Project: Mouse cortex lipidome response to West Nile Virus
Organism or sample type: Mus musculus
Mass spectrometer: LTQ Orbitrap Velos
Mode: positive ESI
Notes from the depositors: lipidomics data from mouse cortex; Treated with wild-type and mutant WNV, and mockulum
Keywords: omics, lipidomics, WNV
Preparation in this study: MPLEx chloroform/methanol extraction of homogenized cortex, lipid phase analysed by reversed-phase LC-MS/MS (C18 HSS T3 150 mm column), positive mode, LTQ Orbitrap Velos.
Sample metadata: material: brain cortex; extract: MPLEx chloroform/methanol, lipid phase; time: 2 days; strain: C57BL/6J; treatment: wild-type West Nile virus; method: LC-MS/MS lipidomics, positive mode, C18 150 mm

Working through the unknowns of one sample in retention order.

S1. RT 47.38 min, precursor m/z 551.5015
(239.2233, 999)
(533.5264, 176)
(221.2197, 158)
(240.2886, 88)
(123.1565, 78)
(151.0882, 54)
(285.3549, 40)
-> Composition C35H67O4+; not identified further. A better scan would help confirm this.

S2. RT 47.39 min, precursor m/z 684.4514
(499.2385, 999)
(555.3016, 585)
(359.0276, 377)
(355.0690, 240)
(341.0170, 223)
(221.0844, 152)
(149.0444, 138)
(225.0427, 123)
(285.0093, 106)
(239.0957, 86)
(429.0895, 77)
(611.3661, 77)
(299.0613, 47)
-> Likely siloxane background ion.

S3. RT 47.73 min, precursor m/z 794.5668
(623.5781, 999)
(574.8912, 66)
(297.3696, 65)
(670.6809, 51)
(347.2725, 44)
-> Tentative composition C45H81NO8P+. Class: Glycerophospholipids. A better scan would help confirm this.
Peak assignments: 347.2725: C26H35+
Structure candidates for C45H77O8P [M+NH4]+, most likely first: CCC=CCC=CCC=CCC=CCC=CCC=CCCC(=O)OC(COC(=O)CCCCCCCCCCCCCCC)COP(=O)(O)OCCCC (in silico) (0.14) | other (0.86)

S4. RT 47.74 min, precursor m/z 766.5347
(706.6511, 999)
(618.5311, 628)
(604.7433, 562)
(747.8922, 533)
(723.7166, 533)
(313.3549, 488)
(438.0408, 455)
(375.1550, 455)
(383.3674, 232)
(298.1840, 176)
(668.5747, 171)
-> Tentative composition C43H77NO8P+.

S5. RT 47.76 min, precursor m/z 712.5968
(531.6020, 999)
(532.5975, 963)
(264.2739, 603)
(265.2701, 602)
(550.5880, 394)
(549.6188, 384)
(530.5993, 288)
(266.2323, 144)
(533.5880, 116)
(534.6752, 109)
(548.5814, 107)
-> Tentative composition C42H80NO7+. What was isolated is the M+2 isotope of that ion.

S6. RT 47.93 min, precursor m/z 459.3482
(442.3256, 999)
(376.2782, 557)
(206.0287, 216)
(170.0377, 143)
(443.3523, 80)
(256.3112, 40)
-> Ranked ion formulas (unconfirmed): C27H47N4S+ (score 0.18, explains 51%). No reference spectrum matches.

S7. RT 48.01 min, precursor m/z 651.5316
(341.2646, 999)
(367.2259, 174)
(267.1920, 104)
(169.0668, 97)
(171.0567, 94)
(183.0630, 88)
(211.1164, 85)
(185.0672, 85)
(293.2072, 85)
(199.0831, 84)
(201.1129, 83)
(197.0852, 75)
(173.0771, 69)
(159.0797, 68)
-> Composition C43H71O4+; not identified further. A better scan would help confirm this. Much of the strong signal is not assigned to this ion.

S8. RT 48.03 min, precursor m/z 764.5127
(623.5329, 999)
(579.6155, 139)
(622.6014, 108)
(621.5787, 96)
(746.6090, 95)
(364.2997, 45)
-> Tentative composition C43H73NO8P+. What was isolated is the M+2 isotope of that ion.

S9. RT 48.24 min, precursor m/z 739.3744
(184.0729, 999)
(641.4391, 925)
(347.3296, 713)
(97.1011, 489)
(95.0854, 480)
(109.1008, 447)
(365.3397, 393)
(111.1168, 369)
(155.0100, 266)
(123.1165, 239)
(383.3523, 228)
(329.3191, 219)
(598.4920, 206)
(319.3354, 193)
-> By mass alone: 123.1165 C9H15+, 111.1168 C8H15+, 109.1008 C8H13+, 97.1011 C7H13+, 95.0854 C7H11+. No confident formula. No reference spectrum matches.

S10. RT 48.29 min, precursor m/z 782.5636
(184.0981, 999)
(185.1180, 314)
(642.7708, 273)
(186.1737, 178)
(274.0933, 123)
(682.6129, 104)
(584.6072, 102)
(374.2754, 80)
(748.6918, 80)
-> A weak lead: PC 34:1, C42H82NO8P, [M+Na]+.
Peak assignments: 584.6072: C39H79NNa+

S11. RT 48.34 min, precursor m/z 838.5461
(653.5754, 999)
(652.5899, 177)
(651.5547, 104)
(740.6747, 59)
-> Tentative composition C46H79NO10P+. What was isolated is the M+2 isotope of that ion.

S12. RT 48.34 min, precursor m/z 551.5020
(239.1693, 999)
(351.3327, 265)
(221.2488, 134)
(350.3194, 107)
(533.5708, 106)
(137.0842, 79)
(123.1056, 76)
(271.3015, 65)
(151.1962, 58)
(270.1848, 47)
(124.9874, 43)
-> Composition C35H67O4+; not identified further. A better scan would help confirm this.

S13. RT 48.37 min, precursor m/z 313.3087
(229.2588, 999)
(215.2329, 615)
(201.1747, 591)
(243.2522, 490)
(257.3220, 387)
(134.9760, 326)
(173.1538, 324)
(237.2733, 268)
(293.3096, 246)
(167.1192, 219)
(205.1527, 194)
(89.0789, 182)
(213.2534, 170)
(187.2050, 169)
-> Tentative composition C20H41O2+. Much of the strong signal is not assigned to this ion.

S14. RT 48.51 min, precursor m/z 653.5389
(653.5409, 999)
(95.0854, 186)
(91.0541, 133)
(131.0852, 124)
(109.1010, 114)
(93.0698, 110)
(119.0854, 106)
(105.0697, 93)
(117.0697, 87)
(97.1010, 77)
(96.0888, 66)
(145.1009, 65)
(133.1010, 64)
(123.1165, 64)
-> By mass alone: 145.1009 C11H13+, 133.1010 C10H13+, 131.0852 C10H11+, 123.1165 C9H15+, 119.0854 C9H11+, 117.0697 C9H9+, 109.1010 C8H13+, 105.0697 C8H9+, 97.1010 C7H13+, 95.0854 C7H11+, 93.0698 C7H9+, 91.0541 C7H7+. Possible markers: 91.0541 (benzyl or tropylium). No confident formula. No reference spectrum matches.

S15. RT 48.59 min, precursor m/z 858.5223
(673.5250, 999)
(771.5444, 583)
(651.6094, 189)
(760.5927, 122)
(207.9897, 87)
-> Composition C46H78NNaO10P+; not identified further. This ion alone may not settle the call.

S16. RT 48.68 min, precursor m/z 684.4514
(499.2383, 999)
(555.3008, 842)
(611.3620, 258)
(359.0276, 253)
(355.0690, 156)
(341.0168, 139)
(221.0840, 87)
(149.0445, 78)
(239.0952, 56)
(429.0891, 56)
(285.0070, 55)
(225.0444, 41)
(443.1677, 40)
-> Likely siloxane background ion.

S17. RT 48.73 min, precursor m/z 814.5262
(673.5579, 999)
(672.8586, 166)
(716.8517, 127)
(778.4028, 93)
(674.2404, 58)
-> Tentative composition C47H75NO8P+. What was isolated is the M+2 isotope of that ion.

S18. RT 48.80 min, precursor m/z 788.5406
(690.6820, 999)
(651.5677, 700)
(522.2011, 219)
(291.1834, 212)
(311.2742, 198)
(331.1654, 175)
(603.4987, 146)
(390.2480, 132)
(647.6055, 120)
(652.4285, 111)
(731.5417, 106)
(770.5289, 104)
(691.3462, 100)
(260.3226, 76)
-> Tentative composition C42H79NO10P+.
Peak assignments: 770.5289: C42H77NO9P+ | 603.4987: C38H67O5+ | 390.2480: C19H36NO7+ | 331.1654: C16H28O5P+ | 311.2742: C23H35+ | 291.1834: C17H25NO3+•

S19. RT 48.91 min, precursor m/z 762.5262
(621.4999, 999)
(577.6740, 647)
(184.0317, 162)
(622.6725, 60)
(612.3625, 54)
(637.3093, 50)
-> C40H77NO10P+; most likely C40H76NO10P as [M+H]+. No structure assigned. Class: Glycerophospholipids. A better scan would help confirm this.
Peak assignments: 621.4999: C38H70O4P+

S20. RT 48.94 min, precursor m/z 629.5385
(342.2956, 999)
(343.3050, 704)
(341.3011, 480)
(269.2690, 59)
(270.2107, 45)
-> Tentative composition C41H71O4+. What was isolated is the M+2 isotope of that ion.

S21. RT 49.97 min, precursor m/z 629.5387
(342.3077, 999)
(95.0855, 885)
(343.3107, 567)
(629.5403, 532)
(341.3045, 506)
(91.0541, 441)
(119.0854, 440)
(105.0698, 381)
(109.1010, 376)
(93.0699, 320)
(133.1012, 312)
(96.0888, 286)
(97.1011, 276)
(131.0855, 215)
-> By mass alone: 133.1012 C10H13+, 131.0855 C10H11+, 119.0854 C9H11+, 109.1010 C8H13+, 105.0698 C8H9+, 97.1011 C7H13+, 95.0855 C7H11+, 93.0699 C7H9+, 91.0541 C7H7+. Possible markers: 91.0541 (benzyl or tropylium). No confident formula. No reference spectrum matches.

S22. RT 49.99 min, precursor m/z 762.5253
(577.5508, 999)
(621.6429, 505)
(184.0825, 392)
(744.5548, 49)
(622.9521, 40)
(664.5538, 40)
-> Tentative composition C40H77NO10P+. A better scan would help confirm this.

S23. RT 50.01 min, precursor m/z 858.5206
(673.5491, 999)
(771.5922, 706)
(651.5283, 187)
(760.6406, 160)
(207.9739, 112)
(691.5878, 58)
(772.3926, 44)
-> C46H78NNaO10P+; most likely C46H78NO10P as [M+Na]+. No structure assigned. Class: Glycerophospholipids. A better scan would help confirm this.
Peak assignments: 673.5491: C44H74NaO3+

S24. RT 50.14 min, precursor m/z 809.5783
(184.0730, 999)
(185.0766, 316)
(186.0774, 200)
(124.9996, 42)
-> A weak lead: PE 40:6, C45H78NO8P, [M+NH4]+. A better scan would help confirm this.
Peak assignments: 184.0730: C5H15NO4P+ | 124.9996: C2H6O4P+

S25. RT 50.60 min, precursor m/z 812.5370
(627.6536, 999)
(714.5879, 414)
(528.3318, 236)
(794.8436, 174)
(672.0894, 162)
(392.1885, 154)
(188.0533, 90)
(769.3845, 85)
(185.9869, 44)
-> Tentative composition C44H79NO10P+. A better scan would help confirm this. Much of the strong signal is not assigned to this ion.

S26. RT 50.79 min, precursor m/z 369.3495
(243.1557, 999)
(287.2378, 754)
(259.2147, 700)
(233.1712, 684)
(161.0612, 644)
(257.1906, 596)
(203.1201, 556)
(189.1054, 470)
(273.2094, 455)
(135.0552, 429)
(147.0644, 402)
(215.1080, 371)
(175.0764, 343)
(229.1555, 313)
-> Composition C27H45+; not identified further. A better scan would help confirm this. Much of the strong signal is not assigned to this ion.

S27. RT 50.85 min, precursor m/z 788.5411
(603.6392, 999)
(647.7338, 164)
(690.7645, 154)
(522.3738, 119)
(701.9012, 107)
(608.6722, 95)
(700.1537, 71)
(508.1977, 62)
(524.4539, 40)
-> Tentative composition C42H79NO10P+. Much of the strong signal is not assigned to this ion.

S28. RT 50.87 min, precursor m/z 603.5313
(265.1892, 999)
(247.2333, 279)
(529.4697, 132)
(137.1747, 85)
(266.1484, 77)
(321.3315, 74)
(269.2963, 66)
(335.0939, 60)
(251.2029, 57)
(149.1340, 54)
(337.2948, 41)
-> Composition C39H71O4+; not identified further. A better scan would help confirm this.

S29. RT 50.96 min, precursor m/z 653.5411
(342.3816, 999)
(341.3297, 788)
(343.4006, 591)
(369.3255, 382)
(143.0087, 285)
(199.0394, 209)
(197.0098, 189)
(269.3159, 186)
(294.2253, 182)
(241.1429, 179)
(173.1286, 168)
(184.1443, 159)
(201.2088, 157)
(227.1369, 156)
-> Tentative composition C43H71O4+. What was isolated is the M+2 isotope of that ion.
